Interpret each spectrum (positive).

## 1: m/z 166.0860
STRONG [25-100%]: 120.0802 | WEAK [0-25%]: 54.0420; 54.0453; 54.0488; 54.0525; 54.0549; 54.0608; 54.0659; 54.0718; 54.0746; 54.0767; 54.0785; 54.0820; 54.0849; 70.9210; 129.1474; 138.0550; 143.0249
Ion C9H12NO2+, likely [M+H]+ of C9H11NO2; structure open. Much of the strong signal is not assigned to this ion. Eluted at 4.4 min.

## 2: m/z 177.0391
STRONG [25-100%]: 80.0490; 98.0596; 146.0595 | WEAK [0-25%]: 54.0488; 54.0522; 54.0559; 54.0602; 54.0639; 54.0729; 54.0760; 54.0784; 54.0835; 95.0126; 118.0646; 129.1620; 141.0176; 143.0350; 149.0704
Ion C6H9O6+, likely [M+H]+ of C6H8O6; structure open. Much of the strong signal is not assigned to this ion. Eluted at 1.3 min.

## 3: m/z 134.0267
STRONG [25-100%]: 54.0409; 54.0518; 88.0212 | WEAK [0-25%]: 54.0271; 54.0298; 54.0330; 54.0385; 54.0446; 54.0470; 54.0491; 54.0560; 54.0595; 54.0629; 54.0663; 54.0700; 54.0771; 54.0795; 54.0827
Ion C4H8NO2S+, likely [M+H]+ of C4H7NO2S; structure open. Much of the strong signal is not assigned to this ion. Eluted at 1.8 min.

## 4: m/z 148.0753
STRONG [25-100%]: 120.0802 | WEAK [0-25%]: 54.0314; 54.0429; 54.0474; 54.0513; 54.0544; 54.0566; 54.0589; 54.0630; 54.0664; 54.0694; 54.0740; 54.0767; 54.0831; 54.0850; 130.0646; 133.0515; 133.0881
Composition C9H10NO+; not identified further. Eluted at 5.0 min.

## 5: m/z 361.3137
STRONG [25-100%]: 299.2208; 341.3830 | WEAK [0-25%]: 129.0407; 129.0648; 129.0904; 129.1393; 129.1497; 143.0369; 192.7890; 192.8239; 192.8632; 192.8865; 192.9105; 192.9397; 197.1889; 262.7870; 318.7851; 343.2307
No confident formula. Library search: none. Eluted at 9.6 min.

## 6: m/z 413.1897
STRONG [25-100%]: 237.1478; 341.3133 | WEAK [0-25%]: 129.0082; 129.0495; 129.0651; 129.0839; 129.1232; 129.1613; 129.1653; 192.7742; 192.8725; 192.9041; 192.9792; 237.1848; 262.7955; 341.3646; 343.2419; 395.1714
Tentatively Cinalukast, CCC(CC)(CC(=O)Nc1cccc(C=Cc2nc(C3CCC3)cs2)c1)C(=O)O (C23H28N2O3S, [M+H]+). Much of the strong signal is not assigned to this ion. Eluted at 7.7 min.

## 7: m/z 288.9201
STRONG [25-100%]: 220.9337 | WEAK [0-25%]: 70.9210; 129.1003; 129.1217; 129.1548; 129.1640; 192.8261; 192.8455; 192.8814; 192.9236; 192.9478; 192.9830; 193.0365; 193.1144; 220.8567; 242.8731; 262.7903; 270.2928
Reads as inorganic or metal-containing ion. Eluted at 0.9 min.

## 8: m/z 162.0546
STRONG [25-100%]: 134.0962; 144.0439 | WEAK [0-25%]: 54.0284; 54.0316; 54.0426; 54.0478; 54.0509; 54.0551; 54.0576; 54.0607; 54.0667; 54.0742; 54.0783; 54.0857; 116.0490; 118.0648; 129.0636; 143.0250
Ion C9H8NO2+, likely [M+H]+ of C9H7NO2; structure open. Much of the strong signal is not assigned to this ion. Eluted at 6.2 min.

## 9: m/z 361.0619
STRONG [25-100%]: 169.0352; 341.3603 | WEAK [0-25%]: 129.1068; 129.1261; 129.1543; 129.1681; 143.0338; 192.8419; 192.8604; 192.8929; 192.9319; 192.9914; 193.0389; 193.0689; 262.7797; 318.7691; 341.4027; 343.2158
Tentative formulas, best first: C18H12F3N2OS+ (31% of fragment height). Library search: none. Eluted at 1.3 min.

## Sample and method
Organism or sample type: Homo sapiens
Instrument: LTQ Orbitrap
Material: urine
Time: 240 min
Method: positive ionization, DDA, LTQ Orbitrap
Treatment: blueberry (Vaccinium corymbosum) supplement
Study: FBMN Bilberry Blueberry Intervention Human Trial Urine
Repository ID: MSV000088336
